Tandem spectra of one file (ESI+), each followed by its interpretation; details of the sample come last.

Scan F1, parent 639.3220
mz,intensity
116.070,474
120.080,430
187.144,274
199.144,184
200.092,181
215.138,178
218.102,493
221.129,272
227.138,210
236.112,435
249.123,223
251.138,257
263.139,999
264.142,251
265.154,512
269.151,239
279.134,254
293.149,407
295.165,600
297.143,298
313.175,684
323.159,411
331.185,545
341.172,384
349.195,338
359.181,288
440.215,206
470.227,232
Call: Tentative composition C30H47N4O11+. RT 201 s.
Chance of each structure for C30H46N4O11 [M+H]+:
CC(C)CC(NC(=O)C(NCC(=O)C(O)C(O)C(O)CO)C(C)O)C(=O)NC(Cc1ccccc1)C(=O)N1CCCC1C(=O)O (in silico), p=0.14
not listed, p=0.86
Peaks:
116.070 = C5H10NO2+
120.080 = C8H10N+
187.144 = C9H19N2O2+
199.144 = C10H19N2O2+
200.092 = C9H14NO4+
215.138 = C10H19N2O3+
218.102 = C9H16NO5+
221.129 = C12H17N2O2+
227.138 = C11H19N2O3+
236.112 = C9H18NO6+
249.123 = C13H17N2O3+
251.138 = C13H19N2O3+
263.139 = C14H19N2O3+
265.154 = C14H21N2O3+
279.134 = C14H19N2O4+
293.149 = C15H21N2O4+
295.165 = C15H23N2O4+
313.175 = C15H25N2O5+
323.159 = C16H23N2O5+
331.185 = C15H27N2O6+
359.181 = C16H27N2O7+

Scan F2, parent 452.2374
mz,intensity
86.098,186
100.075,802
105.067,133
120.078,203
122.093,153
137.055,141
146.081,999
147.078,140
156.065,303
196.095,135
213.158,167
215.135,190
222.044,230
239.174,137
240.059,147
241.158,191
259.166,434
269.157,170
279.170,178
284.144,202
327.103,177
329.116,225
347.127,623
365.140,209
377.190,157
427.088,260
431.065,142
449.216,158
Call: Tentative composition C22H34N3O7+. This scan alone may not settle the call. RT 201 s.
Peaks:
100.075 = C5H10NO+
105.067 = C3H9N2O2+
122.093 = C3H12N3O2+
137.055 = C3H9N2O4+
146.081 = C6H12NO3+
156.065 = C7H10NO3+
213.158 = C11H21N2O2+
239.174 = C13H23N2O2+
240.059 = C9H10N3O5+
241.158 = C17H21O+
259.166 = C12H23N2O4+
279.170 = C15H23N2O3+
284.144 = C9H22N3O7+

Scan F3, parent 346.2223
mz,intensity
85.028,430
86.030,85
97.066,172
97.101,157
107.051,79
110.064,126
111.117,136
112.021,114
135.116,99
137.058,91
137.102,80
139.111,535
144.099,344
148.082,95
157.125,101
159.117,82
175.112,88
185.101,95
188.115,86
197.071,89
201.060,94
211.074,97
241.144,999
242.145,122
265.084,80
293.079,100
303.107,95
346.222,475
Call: Ranked ion formulas (unconfirmed): C17H32NO6+, score 0.51. If C17H32NO6+: fragments: 241.144 C13H21O4+, 175.112 C12H15O+, 159.117 C12H15+, 139.111 C9H15O+, 137.058 C8H9O2+, 135.116 C10H15+, 111.117 C8H15+, 97.101 C7H13+, 85.028 C4H5O2+. RT 203 s.

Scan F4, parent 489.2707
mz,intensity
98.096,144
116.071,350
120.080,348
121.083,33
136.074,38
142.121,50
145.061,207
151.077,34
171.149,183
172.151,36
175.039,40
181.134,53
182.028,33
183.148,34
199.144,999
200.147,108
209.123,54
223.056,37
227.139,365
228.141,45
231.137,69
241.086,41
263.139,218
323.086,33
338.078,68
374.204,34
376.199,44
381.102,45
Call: Tentative composition C25H37N4O6+. RT 204 s.
Peaks:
98.096 = C6H12N+
116.071 = C5H10NO2+
120.080 = C8H10N+
145.061 = C5H9N2O3+
171.149 = C9H19N2O+
181.134 = C10H17N2O+
199.144 = C10H19N2O2+
209.123 = C6H17N4O4+
227.139 = C11H19N2O3+
231.137 = C15H19O2+
241.086 = C15H13O3+
263.139 = C14H19N2O3+

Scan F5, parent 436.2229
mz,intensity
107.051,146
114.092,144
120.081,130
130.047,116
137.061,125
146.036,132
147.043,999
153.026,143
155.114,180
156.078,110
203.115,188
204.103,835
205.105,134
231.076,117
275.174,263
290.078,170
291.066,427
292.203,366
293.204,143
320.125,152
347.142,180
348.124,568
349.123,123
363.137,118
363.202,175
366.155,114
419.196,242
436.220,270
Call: Tentative composition C25H30N3O4+. RT 204 s.
Peaks:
114.092 = C6H12NO+
120.081 = C8H10N+
137.061 = C8H9O2+
147.043 = C9H7O2+
204.103 = C12H14NO2+
231.076 = C12H11N2O3+
275.174 = C16H23N2O2+
291.066 = C18H11O4+
320.125 = C20H18NO3+
348.124 = C21H18NO4+ loss of C4H12N2
419.196 = C25H27N2O4+ loss of NH3
436.220 = C25H30N3O4+ precursor

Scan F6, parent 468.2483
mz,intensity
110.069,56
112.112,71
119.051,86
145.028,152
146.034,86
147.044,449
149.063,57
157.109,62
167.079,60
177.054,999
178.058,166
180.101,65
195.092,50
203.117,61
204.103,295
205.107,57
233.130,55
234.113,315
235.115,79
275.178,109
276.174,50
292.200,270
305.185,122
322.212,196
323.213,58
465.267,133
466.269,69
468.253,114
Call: Tentatively COc1cc(C=CC(=O)NCCCCNCCCNC(=O)C=Cc2ccc(O)cc2)ccc1O or a related isomer (C26H33N3O5, [M+H]+). RT 204 s.
Chance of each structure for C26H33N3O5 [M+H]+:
COc1cc(C=CC(=O)NCCCCNCCCNC(=O)C=Cc2ccc(O)cc2)ccc1O, p=0.06
COc1cc(C=CC(=O)NCCCNCCCCNC(=O)C=Cc2ccc(O)cc2)ccc1O, p=0.05
COc1cc(C=CC(=O)N(CCCCN)CCCNC(=O)C=Cc2ccc(O)cc2)ccc1O, p=0.04
COc1cc(C=CC(=O)N(CCCN)CCCCNC(=O)C=Cc2ccc(O)cc2)ccc1O, p=0.04
COc1cc(C=CC(=O)NCCCN(CCCCN)C(=O)C=Cc2ccc(O)cc2)ccc1O, p=0.03
not listed, p=0.78
Peaks:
112.112 = C7H14N+
145.028 = C9H5O2+
146.034 = C7H4N3O+
147.044 = C9H7O2+
177.054 = C10H9O3+
180.101 = C10H14NO2+
195.092 = C13H11N2+
203.117 = C12H15N2O+
204.103 = C12H14NO2+
233.130 = C13H17N2O2+
234.113 = C13H16NO3+
275.178 = C21H23+
276.174 = C20H22N+
292.200 = C16H26N3O2+
305.185 = C17H25N2O3+
322.212 = C17H28N3O3+
468.253 = C26H34N3O5+ precursor

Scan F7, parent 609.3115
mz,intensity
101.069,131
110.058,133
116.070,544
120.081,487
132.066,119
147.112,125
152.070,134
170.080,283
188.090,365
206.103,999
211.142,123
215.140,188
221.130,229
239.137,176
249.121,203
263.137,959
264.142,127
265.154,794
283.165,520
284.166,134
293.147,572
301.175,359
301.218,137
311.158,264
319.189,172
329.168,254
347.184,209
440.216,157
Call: Likely formula C29H44N4O10 ([M+H]+, ion C29H45N4O10+). Likely class: Carboxylic acids and derivatives. RT 206 s.
Peaks:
116.070 = C5H10NO2+
120.081 = C8H10N+
132.066 = C5H10NO3+
147.112 = C6H15N2O2+
152.070 = C8H10NO2+
170.080 = C8H12NO3+
206.103 = C8H16NO5+
211.142 = C11H19N2O2+
215.140 = C10H19N2O3+
221.130 = C12H17N2O2+
239.137 = C12H19N2O3+
263.137 = C14H19N2O3+
265.154 = C14H21N2O3+
283.165 = C14H23N2O4+
284.166 = C18H22NO2+
301.175 = C14H25N2O5+
301.218 = C20H29O2+

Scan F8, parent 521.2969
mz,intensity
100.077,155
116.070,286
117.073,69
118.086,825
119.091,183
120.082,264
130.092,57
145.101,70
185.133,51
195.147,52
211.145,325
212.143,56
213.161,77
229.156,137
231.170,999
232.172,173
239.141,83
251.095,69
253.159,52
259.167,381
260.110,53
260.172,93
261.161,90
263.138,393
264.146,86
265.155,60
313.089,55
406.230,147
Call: Tentative composition C26H41N4O7+. RT 207 s.
Peaks:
100.077 = C5H10NO+
116.070 = C5H10NO2+
118.086 = C5H12NO2+
120.082 = C8H10N+
145.101 = C11H13+
185.133 = C14H17+
211.145 = C11H19N2O2+
212.143 = C15H18N+
213.161 = C11H21N2O2+
231.170 = C11H23N2O3+
253.159 = C18H21O+
261.161 = C15H21N2O2+
263.138 = C14H19N2O3+
264.146 = C11H22NO6+
265.155 = C14H21N2O3+
406.230 = C21H32N3O5+

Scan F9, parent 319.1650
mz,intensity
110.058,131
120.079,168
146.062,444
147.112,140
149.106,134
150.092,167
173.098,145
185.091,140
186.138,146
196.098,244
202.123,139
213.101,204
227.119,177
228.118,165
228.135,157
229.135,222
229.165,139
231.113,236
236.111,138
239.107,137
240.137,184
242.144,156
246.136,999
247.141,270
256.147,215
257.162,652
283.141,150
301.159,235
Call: Tentative composition C17H23N2O4+. RT 209 s.
Peaks:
120.079 = C8H10N+
147.112 = C6H15N2O2+
150.092 = C9H12NO+
185.091 = C8H13N2O3+
196.098 = C10H14NO3+
202.123 = C13H16NO+
213.101 = C13H13N2O+
227.119 = C14H15N2O+ loss of C3H8O3
229.135 = C14H17N2O+ loss of C3H6O3
231.113 = C13H15N2O2+ loss of C4H8O2
239.107 = C16H15O2+ loss of CH8N2O2
240.137 = C16H18NO+ loss of CH5NO3

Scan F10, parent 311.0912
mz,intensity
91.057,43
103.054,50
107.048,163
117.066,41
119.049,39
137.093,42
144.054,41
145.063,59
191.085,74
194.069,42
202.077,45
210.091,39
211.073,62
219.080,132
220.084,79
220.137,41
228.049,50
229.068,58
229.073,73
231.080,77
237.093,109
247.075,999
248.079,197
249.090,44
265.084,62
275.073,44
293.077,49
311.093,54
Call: Likely formula C18H14O5 ([M+H]+, ion C18H15O5+). RT 210 s.
Peaks:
103.054 = C8H7+
107.048 = C7H7O+
191.085 = C15H11+
211.073 = C14H11O2+
219.080 = C16H11O+ loss of C2H4O4
231.080 = C17H11O+ loss of CH4O4
247.075 = C17H11O2+ loss of CH2O2 + H2O
249.090 = C17H13O2+ loss of CH2O3
265.084 = C17H13O3+ loss of CH2O2
311.093 = C18H15O5+ precursor

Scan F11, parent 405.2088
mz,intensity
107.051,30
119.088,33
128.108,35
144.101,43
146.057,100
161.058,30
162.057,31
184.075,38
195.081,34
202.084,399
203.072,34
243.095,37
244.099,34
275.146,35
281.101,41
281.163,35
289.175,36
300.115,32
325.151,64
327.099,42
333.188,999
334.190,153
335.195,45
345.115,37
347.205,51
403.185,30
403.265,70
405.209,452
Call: Likely formula C17H34O9 ([M+Na]+, ion C17H34NaO9+). This scan alone may not settle the call. RT 211 s.
Chance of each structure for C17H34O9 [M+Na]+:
CCOCCOCCOCCOCCOCCOCCOCCC(=O)O, p=0.19
not listed, p=0.81
Peaks:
325.151 = C13H25O9+ loss of C4H9Na
405.209 = C17H34NaO9+ precursor

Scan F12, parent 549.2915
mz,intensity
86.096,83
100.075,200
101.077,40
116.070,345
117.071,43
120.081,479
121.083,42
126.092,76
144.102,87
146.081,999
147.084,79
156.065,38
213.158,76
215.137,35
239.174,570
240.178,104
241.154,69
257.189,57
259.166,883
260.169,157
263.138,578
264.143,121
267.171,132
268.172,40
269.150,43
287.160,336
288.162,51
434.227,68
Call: Tentative composition C27H41N4O8+. RT 212 s.
Peaks:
86.096 = C5H12N+
100.075 = C5H10NO+
116.070 = C5H10NO2+
120.081 = C8H10N+
126.092 = C7H12NO+
144.102 = C7H14NO2+
146.081 = C6H12NO3+
213.158 = C11H21N2O2+
239.174 = C13H23N2O2+
241.154 = C12H21N2O3+
257.189 = C18H25O+
259.166 = C12H23N2O4+
263.138 = C14H19N2O3+
267.171 = C14H23N2O3+
269.150 = C13H21N2O4+
287.160 = C13H23N2O5+
434.227 = C22H32N3O6+

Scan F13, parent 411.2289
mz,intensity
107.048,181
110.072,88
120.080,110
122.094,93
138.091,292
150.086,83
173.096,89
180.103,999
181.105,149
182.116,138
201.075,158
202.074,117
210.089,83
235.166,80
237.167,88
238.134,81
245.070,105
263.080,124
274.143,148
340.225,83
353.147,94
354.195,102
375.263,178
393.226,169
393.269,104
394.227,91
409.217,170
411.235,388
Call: Likely formula C24H30N2O4 ([M+H]+, ion C24H31N2O4+). This scan alone may not settle the call. RT 212 s.
Peaks:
107.048 = C7H7O+
120.080 = C8H10N+
138.091 = C8H12NO+
173.096 = C12H13O+
180.103 = C10H14NO2+
182.116 = C10H16NO2+
235.166 = C10H23N2O4+
274.143 = C16H20NO3+
340.225 = C22H30NO2+ loss of C2HNO2
353.147 = C20H21N2O4+ loss of C4H10

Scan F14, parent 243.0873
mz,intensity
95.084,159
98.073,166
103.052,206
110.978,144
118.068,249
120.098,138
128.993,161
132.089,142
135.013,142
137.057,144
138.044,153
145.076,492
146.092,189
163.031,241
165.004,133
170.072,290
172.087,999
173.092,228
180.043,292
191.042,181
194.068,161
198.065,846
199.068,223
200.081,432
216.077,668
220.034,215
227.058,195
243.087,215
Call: Tentatively lumichrome, Cc1cc2nc3[nH]c(=O)[nH]c(=O)c3nc2cc1C (C12H10N4O2, [M+H]+). RT 214 s.

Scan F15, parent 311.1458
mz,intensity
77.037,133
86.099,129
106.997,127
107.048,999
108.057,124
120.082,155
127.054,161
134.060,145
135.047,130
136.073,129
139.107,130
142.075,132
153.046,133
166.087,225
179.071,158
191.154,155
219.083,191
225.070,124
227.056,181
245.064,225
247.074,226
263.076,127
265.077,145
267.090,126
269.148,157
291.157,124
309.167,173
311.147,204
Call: Small ions: 127.054 C10H7+, 120.082 C8H10N+. RT 216 s.

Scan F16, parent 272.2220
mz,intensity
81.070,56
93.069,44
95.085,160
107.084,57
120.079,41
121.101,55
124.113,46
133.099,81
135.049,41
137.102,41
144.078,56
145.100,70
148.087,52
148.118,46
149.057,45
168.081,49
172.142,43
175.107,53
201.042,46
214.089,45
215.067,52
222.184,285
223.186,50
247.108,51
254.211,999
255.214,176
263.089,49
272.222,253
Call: Likely formula C15H29NO3 ([M+H]+, ion C15H30NO3+). RT 216 s.
Peaks:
81.070 = C6H9+
93.069 = C7H9+
95.085 = C7H11+
107.084 = C8H11+
121.101 = C9H13+
124.113 = C8H14N+
145.100 = C11H13+
222.184 = C14H24NO+ loss of CH6O2
254.211 = C15H28NO2+ loss of H2O
272.222 = C15H30NO3+ precursor

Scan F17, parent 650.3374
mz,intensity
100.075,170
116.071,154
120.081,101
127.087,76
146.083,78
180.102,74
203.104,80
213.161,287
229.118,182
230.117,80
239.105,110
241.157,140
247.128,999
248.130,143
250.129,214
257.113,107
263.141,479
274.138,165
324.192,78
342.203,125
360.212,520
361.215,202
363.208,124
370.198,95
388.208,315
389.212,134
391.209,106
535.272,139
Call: Likely formula C31H47N5O10 ([M+H]+, ion C31H48N5O10+). Likely class: Carboxylic acids and derivatives. RT 217 s.
Peaks:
100.075 = C5H10NO+
116.071 = C5H10NO2+
120.081 = C8H10N+
127.087 = C6H11N2O+
180.102 = C10H14NO2+
213.161 = C11H21N2O2+
229.118 = C10H17N2O4+
230.117 = C14H16NO2+
247.128 = C10H19N2O5+
257.113 = C11H17N2O5+
274.138 = C11H20N3O5+
324.192 = C16H26N3O4+
342.203 = C16H28N3O5+
360.212 = C16H30N3O6+
535.272 = C26H39N4O8+

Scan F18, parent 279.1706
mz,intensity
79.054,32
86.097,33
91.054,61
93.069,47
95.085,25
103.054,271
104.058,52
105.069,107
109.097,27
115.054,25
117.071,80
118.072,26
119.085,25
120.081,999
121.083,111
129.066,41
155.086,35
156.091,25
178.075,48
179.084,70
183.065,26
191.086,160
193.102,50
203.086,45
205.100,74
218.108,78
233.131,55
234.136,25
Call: Tentatively Phenylalanylisoleucine, CCC(C)C(NC(=O)C(N)Cc1ccccc1)C(=O)O or a related isomer (C15H22N2O3, [M+H]+). RT 218 s.
Peaks:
91.054 = C7H7+
93.069 = C7H9+
103.054 = C8H7+
105.069 = C8H9+
117.071 = C9H9+
120.081 = C8H10N+
129.066 = C5H9N2O2+
179.084 = C14H11+

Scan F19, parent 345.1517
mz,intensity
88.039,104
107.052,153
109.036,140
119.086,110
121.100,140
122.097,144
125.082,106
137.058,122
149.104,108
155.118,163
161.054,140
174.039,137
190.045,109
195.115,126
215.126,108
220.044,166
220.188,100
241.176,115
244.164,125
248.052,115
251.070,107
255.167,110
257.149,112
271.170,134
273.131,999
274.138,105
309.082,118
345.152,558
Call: Tentative composition C14H26NaO8+. The call may need more than this one scan. RT 218 s.

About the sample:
Organism: Mus musculus
Mass spectrometer: maXis
Treatment stage: Pre-treatment
Treatment: 6SL in drinking water
Method: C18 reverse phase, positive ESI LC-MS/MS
Material: feces
Time: d0 pre treatment
Tags: Metabolomics
Accession: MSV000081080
